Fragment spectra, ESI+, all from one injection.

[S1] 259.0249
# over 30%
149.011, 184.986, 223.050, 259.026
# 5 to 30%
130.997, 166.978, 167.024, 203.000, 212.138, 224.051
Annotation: Likely metal adduct ion. Estimated probability 0.63. Elutes at 2.4 min.

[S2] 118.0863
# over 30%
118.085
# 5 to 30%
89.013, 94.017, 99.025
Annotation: Tentative composition C5H12NO2+. Elutes at 2.4 min.

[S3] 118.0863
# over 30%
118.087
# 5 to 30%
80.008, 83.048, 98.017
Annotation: Tentative composition C5H12NO2+. Elutes at 2.5 min.

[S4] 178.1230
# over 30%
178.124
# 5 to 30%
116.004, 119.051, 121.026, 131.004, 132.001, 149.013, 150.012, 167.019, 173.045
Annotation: Tentative composition C11H16NO+. A better scan would help confirm this. Elutes at 2.5 min.

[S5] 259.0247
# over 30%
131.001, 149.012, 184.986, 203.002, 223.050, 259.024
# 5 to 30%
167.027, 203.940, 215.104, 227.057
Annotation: Likely metal adduct ion. Estimated probability 0.63. Elutes at 2.5 min.

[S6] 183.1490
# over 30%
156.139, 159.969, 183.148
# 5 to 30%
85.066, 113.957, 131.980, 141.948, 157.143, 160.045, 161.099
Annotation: Composition C10H19N2O+; not identified further. A better scan would help confirm this. Elutes at 2.6 min.

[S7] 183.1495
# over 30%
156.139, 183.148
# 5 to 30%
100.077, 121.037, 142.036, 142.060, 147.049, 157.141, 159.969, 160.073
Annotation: Losses from the precursor: HCN to 156.139. Composition C10H19N2O+; not identified further. A better scan would help confirm this. Elutes at 2.6 min.

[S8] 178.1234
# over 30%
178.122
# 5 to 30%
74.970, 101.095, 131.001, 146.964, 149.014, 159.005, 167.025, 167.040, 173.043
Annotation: Tentative composition C11H16NO+. A better scan would help confirm this. Elutes at 2.6 min.

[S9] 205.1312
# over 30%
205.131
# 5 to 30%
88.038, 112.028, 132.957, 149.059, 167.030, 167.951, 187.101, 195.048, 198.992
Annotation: Composition C10H18N2NaO+; not identified further. A better scan would help confirm this. Elutes at 2.6 min.

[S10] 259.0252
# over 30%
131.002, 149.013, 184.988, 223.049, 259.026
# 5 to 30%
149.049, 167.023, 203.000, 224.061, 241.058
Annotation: Likely metal adduct ion. Estimated probability 0.63. Elutes at 2.7 min.

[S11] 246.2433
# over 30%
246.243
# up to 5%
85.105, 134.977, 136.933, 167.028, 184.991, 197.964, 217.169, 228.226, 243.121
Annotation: Tentative composition C14H32NO2+. A better scan would help confirm this. Elutes at 2.8 min.

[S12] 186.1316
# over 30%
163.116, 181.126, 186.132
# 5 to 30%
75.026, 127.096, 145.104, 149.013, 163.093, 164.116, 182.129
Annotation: No confident match or formula. Elutes at 2.8 min.

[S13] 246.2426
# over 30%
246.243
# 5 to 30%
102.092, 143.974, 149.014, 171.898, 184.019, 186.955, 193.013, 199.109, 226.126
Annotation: Tentative composition C14H32NO2+. Elutes at 2.8 min.

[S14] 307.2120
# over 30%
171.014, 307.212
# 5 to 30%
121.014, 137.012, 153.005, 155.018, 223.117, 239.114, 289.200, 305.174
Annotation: Losses from the precursor: H2O to 289.200. Elutes at 2.8 min.

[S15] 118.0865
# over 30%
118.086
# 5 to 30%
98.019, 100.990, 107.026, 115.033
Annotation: Tentative composition C5H12NO2+. Elutes at 2.9 min.

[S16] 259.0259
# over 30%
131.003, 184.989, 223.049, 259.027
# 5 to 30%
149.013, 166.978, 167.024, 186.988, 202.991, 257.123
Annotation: Likely metal adduct ion. Estimated probability 0.63. Elutes at 3.0 min.

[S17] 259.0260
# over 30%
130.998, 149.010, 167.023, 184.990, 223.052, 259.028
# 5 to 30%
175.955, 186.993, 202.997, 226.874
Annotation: Likely metal adduct ion. Estimated probability 0.63. Elutes at 3.0 min.

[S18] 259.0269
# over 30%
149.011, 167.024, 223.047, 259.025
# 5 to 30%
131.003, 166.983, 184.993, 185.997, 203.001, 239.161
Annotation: Likely metal adduct ion. Estimated probability 0.63. Elutes at 3.1 min.

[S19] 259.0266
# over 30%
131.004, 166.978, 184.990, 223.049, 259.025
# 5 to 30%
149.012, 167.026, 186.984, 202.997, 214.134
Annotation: Probably not a sample metabolite as such: iron adduct ion, FeC9H15O5+. Estimated probability 0.80. Elutes at 3.1 min.

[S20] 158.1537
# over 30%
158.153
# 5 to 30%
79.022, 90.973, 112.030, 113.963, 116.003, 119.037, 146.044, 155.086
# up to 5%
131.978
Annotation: Tentative composition C9H20NO+. Elutes at 3.1 min.

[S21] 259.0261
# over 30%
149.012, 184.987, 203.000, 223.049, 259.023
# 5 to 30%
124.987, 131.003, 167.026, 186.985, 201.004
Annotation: Probably not a sample metabolite as such: iron adduct ion, FeC9H15O5+. A better scan would help confirm this. Estimated probability 0.78. Elutes at 3.1 min.

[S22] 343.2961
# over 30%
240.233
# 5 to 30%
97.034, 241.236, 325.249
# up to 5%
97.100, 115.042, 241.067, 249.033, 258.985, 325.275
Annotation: Tentative composition C19H39N2O3+. Likely class: Carboxylic acids and derivatives. Estimated probability 0.90. Elutes at 3.1 min.

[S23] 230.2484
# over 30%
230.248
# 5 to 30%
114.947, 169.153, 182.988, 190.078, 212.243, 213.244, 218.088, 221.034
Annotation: Tentative composition C14H32NO+. Elutes at 3.1 min.

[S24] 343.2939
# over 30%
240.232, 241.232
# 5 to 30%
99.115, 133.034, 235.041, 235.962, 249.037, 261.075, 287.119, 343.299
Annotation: Tentative composition C19H39N2O3+. Elutes at 3.2 min.

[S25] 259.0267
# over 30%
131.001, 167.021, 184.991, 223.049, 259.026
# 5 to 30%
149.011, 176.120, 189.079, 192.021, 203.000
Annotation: Losses from the precursor: HCl to 223.049. Tentative composition C13H8ClN2O2+. Estimated probability 0.59. Elutes at 3.2 min.

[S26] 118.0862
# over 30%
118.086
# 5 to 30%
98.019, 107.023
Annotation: Tentative composition C5H12NO2+. A better scan would help confirm this. Elutes at 3.2 min.

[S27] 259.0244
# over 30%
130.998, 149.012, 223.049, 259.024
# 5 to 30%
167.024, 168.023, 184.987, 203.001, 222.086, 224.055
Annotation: Probably not a sample metabolite as such: iron adduct ion, FeC9H15O5+. A better scan would help confirm this. Estimated probability 0.76. Elutes at 3.2 min.

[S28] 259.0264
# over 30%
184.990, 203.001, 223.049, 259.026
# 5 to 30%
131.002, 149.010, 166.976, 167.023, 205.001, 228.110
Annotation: Losses from the precursor: HCl to 223.049. Tentative composition C13H8ClN2O2+. Estimated probability 0.57. Elutes at 3.2 min.

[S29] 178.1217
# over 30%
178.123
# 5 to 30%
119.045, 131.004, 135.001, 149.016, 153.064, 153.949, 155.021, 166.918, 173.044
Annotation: Tentative composition C11H16NO+. A better scan would help confirm this. Elutes at 3.2 min.

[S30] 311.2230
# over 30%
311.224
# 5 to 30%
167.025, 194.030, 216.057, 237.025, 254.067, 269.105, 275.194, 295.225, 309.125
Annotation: Unknown. Elutes at 3.2 min.

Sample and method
Mass spectrometer: maXis
Sample: run type: blank
Dataset: CalTech murine model autism study
